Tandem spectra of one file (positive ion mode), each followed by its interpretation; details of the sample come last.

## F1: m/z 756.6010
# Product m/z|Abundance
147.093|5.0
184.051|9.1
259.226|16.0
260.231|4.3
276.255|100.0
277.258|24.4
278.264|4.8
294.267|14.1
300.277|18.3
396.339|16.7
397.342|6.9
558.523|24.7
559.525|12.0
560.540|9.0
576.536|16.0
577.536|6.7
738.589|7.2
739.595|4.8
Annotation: Ion formula probably C43H82NO9+. A better scan would help confirm this. Observed at 594 s.

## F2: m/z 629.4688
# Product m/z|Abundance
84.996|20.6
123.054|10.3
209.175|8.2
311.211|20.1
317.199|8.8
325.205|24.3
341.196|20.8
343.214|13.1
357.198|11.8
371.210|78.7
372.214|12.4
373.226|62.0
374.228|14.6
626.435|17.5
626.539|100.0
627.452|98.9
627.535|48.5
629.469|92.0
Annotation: Formula: undetermined. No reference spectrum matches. Observed at 588 s.

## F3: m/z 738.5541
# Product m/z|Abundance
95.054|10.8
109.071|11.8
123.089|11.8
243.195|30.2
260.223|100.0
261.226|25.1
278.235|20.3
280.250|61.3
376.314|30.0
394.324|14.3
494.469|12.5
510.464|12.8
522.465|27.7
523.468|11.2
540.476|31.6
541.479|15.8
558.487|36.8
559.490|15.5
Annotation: Formula: undetermined. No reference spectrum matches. Observed at 548 s.

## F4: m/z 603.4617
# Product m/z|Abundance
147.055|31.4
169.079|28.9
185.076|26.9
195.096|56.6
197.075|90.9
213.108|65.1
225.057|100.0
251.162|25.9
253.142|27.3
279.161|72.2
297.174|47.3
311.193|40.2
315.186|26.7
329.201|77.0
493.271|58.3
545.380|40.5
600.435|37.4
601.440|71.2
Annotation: Formula: undetermined. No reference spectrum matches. Observed at 557 s.

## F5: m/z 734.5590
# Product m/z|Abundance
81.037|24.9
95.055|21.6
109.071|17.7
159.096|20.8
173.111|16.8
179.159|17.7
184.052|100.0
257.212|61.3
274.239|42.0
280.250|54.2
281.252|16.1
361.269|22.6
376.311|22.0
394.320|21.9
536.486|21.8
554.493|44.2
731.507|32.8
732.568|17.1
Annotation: Mass differences fit C6H12O6 to 554.493. Formula: undetermined. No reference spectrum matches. Observed at 562 s.

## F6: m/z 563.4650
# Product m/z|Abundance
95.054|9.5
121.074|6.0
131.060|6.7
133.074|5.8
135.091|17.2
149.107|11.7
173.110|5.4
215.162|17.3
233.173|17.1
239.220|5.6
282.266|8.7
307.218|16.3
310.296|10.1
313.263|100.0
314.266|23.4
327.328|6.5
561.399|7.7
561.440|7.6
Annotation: Low-mass fragments fit 149.107 C9H13N2+, 135.091 C8H11N2+, 131.060 C8H7N2+. Formula: undetermined. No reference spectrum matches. Observed at 575 s.

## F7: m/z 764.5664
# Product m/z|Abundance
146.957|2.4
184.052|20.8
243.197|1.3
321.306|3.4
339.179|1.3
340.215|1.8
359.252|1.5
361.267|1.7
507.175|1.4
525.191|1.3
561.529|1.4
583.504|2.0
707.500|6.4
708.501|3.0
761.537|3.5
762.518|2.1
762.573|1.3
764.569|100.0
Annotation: Likely the lipid HexCer 36:2;O3 (C42H79NO9, [M+Na]+). This ion alone may not settle the call. Observed at 581 s.
Fragment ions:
- 184.052 C12H8O2+•
- 339.179 C16H28NaO6+
- 583.504 C37H68NaO3+
- 764.569 precursor

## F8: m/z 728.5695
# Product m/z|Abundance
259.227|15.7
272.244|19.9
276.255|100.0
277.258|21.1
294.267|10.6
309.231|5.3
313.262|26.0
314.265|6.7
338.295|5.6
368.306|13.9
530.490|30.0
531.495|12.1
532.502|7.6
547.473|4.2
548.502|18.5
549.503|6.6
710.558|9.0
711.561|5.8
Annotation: Ion formula probably C41H78NO9+. A better scan would help confirm this. Observed at 555 s.

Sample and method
Sample origin: Sarcophyton trocheliophorum
Instrument: maXis
This injection: extract: dichloromethane-methanol (1:1); latitude and longitude as deposited: 7.54 N, 134.47 E; method: C18 reverse phase, ESI positive, maXis; material: soft coral tissue, dried
Data set: Sarcophyton coral samples from Palau
